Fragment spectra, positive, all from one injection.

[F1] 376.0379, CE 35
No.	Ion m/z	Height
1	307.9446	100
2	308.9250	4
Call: Ion formula probably C15H17Cl3N3O2+. A better scan would help confirm this. Much of the strong signal is not assigned to this ion. Observed at 53.7 min.

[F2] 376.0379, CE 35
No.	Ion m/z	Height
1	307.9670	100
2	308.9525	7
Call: [M+H]+ of C15H16Cl3N3O2, probably Prochloraz, CCCN(CCOc1c(Cl)cc(Cl)cc1Cl)C(=O)n1ccnc1. A better scan would help confirm this. Estimated probability 0.82. Observed at 53.8 min.
Structure candidates for C15H16Cl3N3O2 [M+H]+, most likely first: Prochloraz, CCCN(CCOc1c(Cl)cc(Cl)cc1Cl)C(=O)n1ccnc1: 82% | other: 18%

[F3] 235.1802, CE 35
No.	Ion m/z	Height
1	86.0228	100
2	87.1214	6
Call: Ion formula probably C14H23N2O+. Much of the strong signal is not assigned to this ion. Observed at 53.8 min.

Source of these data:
Study organism: Cucurbita maxima
Mass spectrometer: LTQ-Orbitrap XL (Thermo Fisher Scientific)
Sample: treatment: raw; tissue: fruit; isolate: KDRI2022_SE67_CM0001; organism: Cucurbita maxima
Dataset: LC-MS analysis of boiled squash
